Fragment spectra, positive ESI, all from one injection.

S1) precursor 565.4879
peaks = [(565.482,100,"C35H65O5+ (precursor)"),(57.075,2),(123.117,2,"C9H15+"),(357.262,1,"C20H37O5+"),(83.085,1,"C6H11+"),(81.070,1,"C6H9+"),(121.100,1,"C9H13+"),(97.099,1),(217.188,1),(95.088,1),(137.129,1),(313.269,1)]
ID: Tentative composition C35H65O5+. Elutes at 9.6 min.

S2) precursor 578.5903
peaks = [(578.588,100,"C38H76NO2+ (precursor)"),(266.284,32,"C18H36N+"),(560.577,27,"C38H74NO+ (loss of H2O)"),(550.633,18),(301.139,13),(312.324,12,"C20H42NO+"),(81.073,2),(135.115,2,"C10H15+"),(284.295,2,"C18H38NO+")]
ID: Ion C38H76NO2+, likely [M+H-H2O]+ of C38H77NO3; structure open. Elutes at 8.1 min.
Chance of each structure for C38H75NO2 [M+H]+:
  N-[(E,2S,3R)-3-hydroxyoctadec-4-en-2-yl]icosanamide, CCCCCCCCCCCCCC=CC(O)C(C)NC(=O)CCCCCCCCCCCCCCCCCCC (0.06)
  not listed (0.94)

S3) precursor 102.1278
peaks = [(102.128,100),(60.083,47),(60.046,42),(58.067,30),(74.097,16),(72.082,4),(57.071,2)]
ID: Tentative composition C6H16N+. Some main peaks are unassigned, so the spectrum may be mixed. Elutes at 11.2 min.

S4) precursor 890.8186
peaks = [(890.830,100),(851.710,13),(579.534,10,"C37H71O4+"),(577.521,10,"C37H69O4+"),(264.268,9,"C18H34N+"),(586.593,9,"C40H76NO+"),(88.112,5),(873.752,3),(603.537,2,"C39H71O4+"),(575.505,2,"C37H67O4+"),(262.251,1,"C18H32N+"),(612.605,1,"C42H78NO+"),(617.510,1),(549.489,1,"C35H65O4+"),(571.471,1),(573.486,1),(872.846,1),(595.470,1)]
ID: Tentative composition C56H108NO6+. Elutes at 10.2 min.

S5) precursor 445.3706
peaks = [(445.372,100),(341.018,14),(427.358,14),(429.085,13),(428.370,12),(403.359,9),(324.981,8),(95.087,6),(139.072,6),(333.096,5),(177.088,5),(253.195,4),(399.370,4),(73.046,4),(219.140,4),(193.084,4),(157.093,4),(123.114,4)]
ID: Precursor loses H2O to 427.358, C2H2O to 403.359. Elutes at 9.6 min.

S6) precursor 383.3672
peaks = [(383.368,100,"C28H47+ (precursor)"),(161.131,11,"C12H17+"),(147.116,11,"C11H15+"),(135.116,7,"C10H15+"),(175.146,5,"C13H19+"),(243.210,4,"C18H27+"),(301.289,4,"C22H37+ (loss of C6H10)"),(133.100,4,"C10H13+"),(149.131,4,"C11H17+"),(215.179,3,"C16H23+"),(189.163,3,"C14H21+"),(119.084,3,"C9H11+"),(273.258,3,"C20H33+"),(121.101,3,"C9H13+"),(257.227,3,"C19H29+"),(95.086,3,"C7H11+"),(203.178,3,"C15H23+"),(109.101,3,"C8H13+")]
ID: Composition C28H47+; not identified further. Likely class: Steroids and steroid derivatives. Elutes at 10.8 min.
Chance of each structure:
  Campesterol, CC(C)C(C)CCC(C)C1CCC2C3CC=C4CC(O)CCC4(C)C3CCC12C as [M+H-H2O]+ (0.30)
  6alpha-hydroxycampestanol, CC(C)C(C)CCC(C)C1CCC2C3CC(O)C4CC(O)CCC4(C)C3CCC12C as [M+H-2H2O]+ (0.04)
  not listed (0.66)

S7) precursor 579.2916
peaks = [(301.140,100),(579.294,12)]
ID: Tentative composition C32H44NaO8+. A better scan would help confirm this. Elutes at 12.0 min.

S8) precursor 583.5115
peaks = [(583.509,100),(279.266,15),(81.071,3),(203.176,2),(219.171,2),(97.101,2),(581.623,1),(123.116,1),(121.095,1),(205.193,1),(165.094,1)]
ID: By mass alone: 123.116 C9H15+, 97.101 C7H13+, 81.071 C6H9+. Elutes at 8.3 min.

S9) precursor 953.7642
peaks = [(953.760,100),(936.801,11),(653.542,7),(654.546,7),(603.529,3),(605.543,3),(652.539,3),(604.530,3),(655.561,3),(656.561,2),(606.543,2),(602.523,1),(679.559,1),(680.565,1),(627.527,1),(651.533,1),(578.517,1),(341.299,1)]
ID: Composition C61H102NaO6+; not identified further. Another ion of the same compound would help confirm this. Elutes at 10.4 min.

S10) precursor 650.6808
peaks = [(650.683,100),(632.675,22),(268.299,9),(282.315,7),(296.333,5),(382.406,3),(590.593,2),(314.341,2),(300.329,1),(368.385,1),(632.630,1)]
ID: Ion C43H88NO2+, likely [M+H]+ of C43H87NO2; structure open. Elutes at 9.5 min.

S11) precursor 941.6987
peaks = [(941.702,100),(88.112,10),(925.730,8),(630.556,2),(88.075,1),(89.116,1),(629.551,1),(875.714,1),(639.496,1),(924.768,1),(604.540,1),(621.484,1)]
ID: Composition C59H98KO6+; not identified further. Another ion of the same compound would help confirm this. Elutes at 10.0 min.

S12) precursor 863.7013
peaks = [(863.700,100,"C49H97N2NaO6P+ (precursor)"),(804.626,19,"C46H88NNaO6P+ (loss of C3H9N)"),(680.633,12),(837.681,3),(778.605,2,"C44H86NNaO6P+ (loss of C5H11N)"),(838.689,1),(834.671,1,"C48H94NNaO6P+ (loss of CH3N)"),(654.617,1)]
ID: Ion C49H97N2NaO6P+, likely [M+Na]+ of C49H97N2O6P; structure open. Likely class: Sphingolipids. A better scan would help confirm this. Elutes at 8.4 min.

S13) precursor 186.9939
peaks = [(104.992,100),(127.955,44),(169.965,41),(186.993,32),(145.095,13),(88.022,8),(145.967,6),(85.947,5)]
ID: Precursor loses NH3 to 169.965. Elutes at 11.8 min.

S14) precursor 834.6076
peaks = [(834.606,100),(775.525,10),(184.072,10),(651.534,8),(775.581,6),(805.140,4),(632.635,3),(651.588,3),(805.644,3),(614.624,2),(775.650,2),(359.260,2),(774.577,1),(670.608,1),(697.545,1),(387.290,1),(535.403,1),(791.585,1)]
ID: Precursor loses C3H9N to 775.525, C2H4O2 to 774.577. Elutes at 8.6 min.

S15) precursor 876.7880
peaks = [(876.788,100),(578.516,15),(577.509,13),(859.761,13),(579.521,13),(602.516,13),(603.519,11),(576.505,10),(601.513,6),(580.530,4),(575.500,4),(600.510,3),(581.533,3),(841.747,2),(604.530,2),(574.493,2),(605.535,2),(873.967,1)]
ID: Precursor loses NH3 to 859.761, H2O + NH3 to 841.747. Elutes at 10.2 min.

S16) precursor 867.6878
peaks = [(867.688,100,"C53H96KO6+ (precursor)"),(264.268,13),(574.493,12),(550.489,12),(576.508,9),(587.596,9),(548.475,8),(265.271,6),(573.490,6,"C37H65O4+"),(549.489,6,"C35H65O4+"),(602.522,6),(262.253,5),(585.581,5,"C37H77O4+"),(611.595,4,"C39H79O4+"),(552.505,4),(586.594,4),(547.474,4,"C35H63O4+"),(575.505,4,"C37H67O4+")]
ID: Composition C53H96KO6+; not identified further. Likely class: Glycerolipids. Another ion of the same compound would help confirm this. Elutes at 10.2 min.

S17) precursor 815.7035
peaks = [(815.702,100,"C47H96N2O6P+ (precursor)"),(184.072,23,"C5H15NO4P+")]
ID: Ion C47H96N2O6P+, likely [M+H]+ of C47H95N2O6P; structure open. Likely class: Sphingolipids. Elutes at 12.2 min.

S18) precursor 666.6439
peaks = [(666.641,100,"C42H84NO4+ (precursor)"),(648.629,22,"C42H82NO3+ (loss of H2O)"),(311.294,18,"C20H39O2+"),(631.571,6),(369.342,4),(59.060,3),(282.280,3,"C18H36NO+"),(630.617,3,"C42H80NO2+ (loss of 2 H2O)"),(318.299,2,"C18H40NO3+"),(337.280,2),(264.268,2,"C18H34N+"),(590.592,2),(283.258,1),(300.289,1,"C18H38NO2+"),(649.543,1),(309.279,1,"C20H37O2+")]
ID: A weak lead: Cer 42:1;O3, C42H83NO4, [M+H]+. Elutes at 8.3 min.

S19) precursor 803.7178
peaks = [(803.712,100,"C51H95O6+ (precursor)"),(547.473,15,"C35H63O4+"),(575.503,13,"C37H67O4+"),(523.471,12,"C33H63O4+"),(785.701,7,"C51H93O5+ (loss of H2O)"),(521.457,7,"C33H61O4+"),(549.487,5,"C35H65O4+"),(184.072,2),(603.534,2,"C39H71O4+"),(577.519,2,"C37H69O4+"),(313.274,2,"C19H37O3+"),(285.241,1,"C17H33O3+"),(501.466,1,"C34H61O2+"),(473.436,1,"C32H57O2+"),(263.236,1,"C18H31O+")]
ID: Ion C51H95O6+, likely [M+H]+ of C51H94O6; structure open. Likely class: Glycerolipids. A better scan would help confirm this. Elutes at 10.1 min.

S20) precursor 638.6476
peaks = [(638.647,100,"C41H84NO3+ (precursor)"),(620.636,86,"C41H82NO2+ (loss of H2O)"),(284.294,10,"C18H38NO+"),(354.372,7,"C23H48NO+"),(266.283,5,"C18H36N+"),(602.624,4,"C41H80NO+ (loss of 2 H2O)")]
ID: Likely the lipid Cer 41:0;O2 (C41H83NO3, [M+H]+). Elutes at 8.8 min.

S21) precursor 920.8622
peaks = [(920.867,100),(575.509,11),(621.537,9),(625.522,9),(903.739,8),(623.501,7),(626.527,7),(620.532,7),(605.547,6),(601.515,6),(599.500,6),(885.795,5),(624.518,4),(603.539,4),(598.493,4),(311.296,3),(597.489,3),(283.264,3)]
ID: Tentative composition C58H114NO6+. Elutes at 9.7 min.

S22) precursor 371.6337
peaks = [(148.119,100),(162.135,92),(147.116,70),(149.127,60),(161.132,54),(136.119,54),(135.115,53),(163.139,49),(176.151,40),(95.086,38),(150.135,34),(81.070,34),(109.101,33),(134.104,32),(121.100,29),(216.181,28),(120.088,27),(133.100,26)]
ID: By mass alone: 95.086 C7H11+, 81.070 C6H9+. Elutes at 10.7 min.

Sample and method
Preparation in this study: Serum lipid extraction.
Run type: pooled QC
Method: LC-QTOF positive mode
Study: Metabolomics Workbench ST000688 - GNPS - Biomarkers for different types of Multiple Scelerosis (MS) (BMS vs SPMS lipidomics)
Accession: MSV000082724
